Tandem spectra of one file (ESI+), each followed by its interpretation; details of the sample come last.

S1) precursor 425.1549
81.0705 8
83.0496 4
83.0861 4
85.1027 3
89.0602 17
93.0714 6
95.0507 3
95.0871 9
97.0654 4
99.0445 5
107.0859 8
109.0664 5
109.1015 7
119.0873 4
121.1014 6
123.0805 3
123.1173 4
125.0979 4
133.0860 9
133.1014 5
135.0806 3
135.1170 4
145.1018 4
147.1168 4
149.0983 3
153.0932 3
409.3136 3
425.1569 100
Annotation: Fragments with one fitting formula: 147.1168 C11H15+, 145.1018 C11H13+, 135.1170 C10H15+, 133.1014 C10H13+, 133.0860 C6H13O3+, 123.1173 C9H15+, 121.1014 C9H13+, 109.1015 C8H13+, 107.0859 C8H11+, 99.0445 C5H7O2+, 97.0654 C6H9O+, 89.0602 C4H9O2+, 83.0861 C6H11+, 83.0496 C5H7O+, 81.0705 C6H9+. Eluted at 302 s.

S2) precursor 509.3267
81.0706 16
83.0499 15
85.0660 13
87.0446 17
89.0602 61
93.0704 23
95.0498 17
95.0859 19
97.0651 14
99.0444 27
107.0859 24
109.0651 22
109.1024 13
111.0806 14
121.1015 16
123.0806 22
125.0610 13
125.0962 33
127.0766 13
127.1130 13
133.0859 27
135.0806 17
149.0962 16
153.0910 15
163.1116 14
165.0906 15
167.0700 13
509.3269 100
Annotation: Fragments with one fitting formula: 149.0962 C10H13O+, 121.1015 C9H13+, 111.0806 C7H11O+, 109.0651 C7H9O+, 107.0859 C8H11+, 99.0444 C5H7O2+, 97.0651 C6H9O+, 95.0859 C7H11+, 95.0498 C6H7O+, 93.0704 C7H9+, 89.0602 C4H9O2+, 87.0446 C4H7O2+, 83.0499 C5H7O+, 81.0706 C6H9+. Eluted at 249 s.

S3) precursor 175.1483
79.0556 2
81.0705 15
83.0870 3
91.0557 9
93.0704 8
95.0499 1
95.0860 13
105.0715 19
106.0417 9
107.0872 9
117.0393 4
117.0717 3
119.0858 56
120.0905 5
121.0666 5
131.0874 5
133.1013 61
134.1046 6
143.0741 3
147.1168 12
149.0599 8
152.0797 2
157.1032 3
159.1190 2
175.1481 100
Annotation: Ion formula C13H19+; adduct and structure open. This scan alone may not settle the call. Confidence 0.98. Eluted at 217 s.
Peak formulas, by exact mass: m/z 175.1481 C13H19+ precursor | m/z 147.1168 C11H15+ (loss of C2H4) | m/z 133.1013 C10H13+ (loss of C3H6) | m/z 119.0858 C9H11+ (loss of C4H8) | m/z 95.0860 C7H11+ (loss of C6H8) | m/z 93.0704 C7H9+ (loss of C6H10) | m/z 81.0705 C6H9+ (loss of C7H10)

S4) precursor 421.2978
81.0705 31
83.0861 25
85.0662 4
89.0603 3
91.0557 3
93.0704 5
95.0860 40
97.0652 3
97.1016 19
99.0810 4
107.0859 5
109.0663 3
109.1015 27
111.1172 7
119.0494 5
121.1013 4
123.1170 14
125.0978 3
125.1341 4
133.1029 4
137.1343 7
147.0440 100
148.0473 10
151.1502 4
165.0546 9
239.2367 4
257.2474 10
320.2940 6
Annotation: Tentative formulas, best first: C22H45O5S+ (score 0.83, explains 83%). Top candidate: [M+H]+ of C22H44O5S. Under C22H45O5S+: fragment formulas: 257.2474 C16H33O2+, 239.2367 C16H31O+, 123.1170 C9H15+, 121.1013 C9H13+, 119.0494 C8H7O+, 111.1172 C8H15+, 109.1015 C8H13+, 107.0859 C8H11+, 99.0810 C6H11O+, 97.1016 C7H13+, 95.0860 C7H11+, 93.0704 C7H9+, 83.0861 C6H11+, 81.0705 C6H9+. Eluted at 305 s.

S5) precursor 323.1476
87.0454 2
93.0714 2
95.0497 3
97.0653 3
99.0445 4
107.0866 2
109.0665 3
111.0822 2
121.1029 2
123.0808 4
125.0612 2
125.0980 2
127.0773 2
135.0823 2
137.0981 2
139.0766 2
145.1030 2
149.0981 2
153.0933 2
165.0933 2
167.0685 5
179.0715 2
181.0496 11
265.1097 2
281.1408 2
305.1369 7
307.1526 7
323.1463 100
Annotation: Tentative composition C15H24NaO6+. This scan alone may not settle the call. Eluted at 130 s.

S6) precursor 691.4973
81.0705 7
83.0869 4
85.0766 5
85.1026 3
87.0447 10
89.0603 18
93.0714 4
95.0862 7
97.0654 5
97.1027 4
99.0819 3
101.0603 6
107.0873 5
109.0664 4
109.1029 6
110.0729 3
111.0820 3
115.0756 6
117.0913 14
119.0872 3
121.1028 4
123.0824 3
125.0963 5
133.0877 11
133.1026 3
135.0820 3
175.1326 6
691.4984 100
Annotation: [M+Na]+ of C35H72O11; a weak lead is CCCCCCCCCCCCCCCOCCOCCOCCOCCOCCOCCOCCOCCOCCOCCO or something close to it. Likely class: Organooxygen compounds. This ion alone may not settle the call. Confidence 0.52. Eluted at 352 s.
Peak formulas, by exact mass: m/z 691.4984 C35H72NaO11+ precursor | m/z 175.1326 C9H19O3+ | m/z 117.0913 C6H13O2+ | m/z 115.0756 C6H11O2+ | m/z 101.0603 C5H9O2+ | m/z 97.0654 C6H9O+ | m/z 95.0862 C7H11+ | m/z 89.0603 C4H9O2+ | m/z 87.0447 C4H7O2+ | m/z 81.0705 C6H9+

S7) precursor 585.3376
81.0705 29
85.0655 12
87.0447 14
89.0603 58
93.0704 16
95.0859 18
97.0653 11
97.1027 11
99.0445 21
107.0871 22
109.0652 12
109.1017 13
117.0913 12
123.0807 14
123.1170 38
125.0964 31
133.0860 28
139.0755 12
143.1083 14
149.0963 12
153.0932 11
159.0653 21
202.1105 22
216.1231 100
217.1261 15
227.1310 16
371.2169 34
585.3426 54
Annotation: Tentative formulas, best first: C29H49N2O10+ (score 0.32, explains 88%). Fragments with one fitting formula: 149.0963 C10H13O+, 133.0860 C6H13O3+, 123.1170 C9H15+, 117.0913 C6H13O2+, 109.1017 C8H13+, 109.0652 C7H9O+, 99.0445 C5H7O2+, 97.0653 C6H9O+, 95.0859 C7H11+, 93.0704 C7H9+, 89.0603 C4H9O2+, 87.0447 C4H7O2+, 85.0655 C5H9O+, 81.0705 C6H9+. Eluted at 262 s.

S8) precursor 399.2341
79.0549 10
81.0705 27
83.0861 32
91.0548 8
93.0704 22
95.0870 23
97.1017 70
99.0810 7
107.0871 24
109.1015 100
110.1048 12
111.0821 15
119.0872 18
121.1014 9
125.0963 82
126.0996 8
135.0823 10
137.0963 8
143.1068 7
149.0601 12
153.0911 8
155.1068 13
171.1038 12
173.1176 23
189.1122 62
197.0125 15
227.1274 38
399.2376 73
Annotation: Fragments with one fitting formula: 173.1176 C9H17O3+, 155.1068 C9H15O2+, 143.1068 C8H15O2+, 137.0963 C9H13O+, 121.1014 C9H13+, 109.1015 C8H13+, 99.0810 C6H11O+, 97.1017 C7H13+, 93.0704 C7H9+, 91.0548 C7H7+, 83.0861 C6H11+, 81.0705 C6H9+, 79.0549 C6H7+. Eluted at 304 s.

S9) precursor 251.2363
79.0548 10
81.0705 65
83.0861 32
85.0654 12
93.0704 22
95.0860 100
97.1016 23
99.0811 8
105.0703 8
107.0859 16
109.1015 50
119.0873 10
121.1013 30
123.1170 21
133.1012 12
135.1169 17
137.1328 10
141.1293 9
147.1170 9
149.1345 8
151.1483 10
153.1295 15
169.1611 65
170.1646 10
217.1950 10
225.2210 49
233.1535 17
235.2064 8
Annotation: Fragments with one fitting formula: 151.1483 C11H19+, 137.1328 C10H17+, 135.1169 C10H15+, 123.1170 C9H15+, 121.1013 C9H13+, 109.1015 C8H13+, 107.0859 C8H11+, 99.0811 C6H11O+, 97.1016 C7H13+, 95.0860 C7H11+, 93.0704 C7H9+, 85.0654 C5H9O+, 83.0861 C6H11+, 81.0705 C6H9+, 79.0548 C6H7+. Eluted at 327 s.

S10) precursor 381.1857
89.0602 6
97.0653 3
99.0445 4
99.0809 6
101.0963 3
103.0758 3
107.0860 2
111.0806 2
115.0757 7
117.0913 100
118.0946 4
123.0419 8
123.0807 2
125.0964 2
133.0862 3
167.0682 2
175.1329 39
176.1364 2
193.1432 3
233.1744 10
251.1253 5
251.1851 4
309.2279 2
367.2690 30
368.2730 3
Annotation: Fragments with one fitting formula: 117.0913 C6H13O2+, 115.0757 C6H11O2+, 99.0809 C6H11O+, 89.0602 C4H9O2+. Eluted at 193 s.

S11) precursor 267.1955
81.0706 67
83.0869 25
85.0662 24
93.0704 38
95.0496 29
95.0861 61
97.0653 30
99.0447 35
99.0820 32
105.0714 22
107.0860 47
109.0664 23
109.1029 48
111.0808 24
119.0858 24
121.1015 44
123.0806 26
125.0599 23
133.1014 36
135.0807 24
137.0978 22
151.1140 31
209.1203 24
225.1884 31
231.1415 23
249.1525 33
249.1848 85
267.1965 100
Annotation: C16H27O3+; most likely C16H26O3 as [M+H]+. No structure assigned. Eluted at 285 s.

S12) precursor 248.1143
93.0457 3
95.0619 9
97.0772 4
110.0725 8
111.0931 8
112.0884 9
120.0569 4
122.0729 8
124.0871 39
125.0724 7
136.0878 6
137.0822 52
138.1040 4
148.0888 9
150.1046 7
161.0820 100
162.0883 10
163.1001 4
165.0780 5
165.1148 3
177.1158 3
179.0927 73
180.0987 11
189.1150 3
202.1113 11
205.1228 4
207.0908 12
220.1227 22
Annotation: Tentative composition C11H14N5O2+. Confidence 0.61. Eluted at 429 s.
Peak formulas, by exact mass: m/z 179.0927 C8H11N4O+ (loss of C3H3NO) | m/z 165.0780 C7H9N4O+ (loss of C4H5NO) | m/z 161.0820 C8H9N4+ (loss of C3H5NO2) | m/z 137.0822 C6H9N4+ (loss of C5H5NO2) | m/z 136.0878 C7H10N3+ (loss of C4H4N2O2) | m/z 124.0871 C6H10N3+ (loss of C5H4N2O2)

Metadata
Source given for the study: environmental samples
Instrument: Q Exactive
Preparation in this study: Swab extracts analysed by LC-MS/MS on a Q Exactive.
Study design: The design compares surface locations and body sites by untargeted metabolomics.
Area: Driver
Material: car surface swab
Dataset: MS Human habitat Group 3
MassIVE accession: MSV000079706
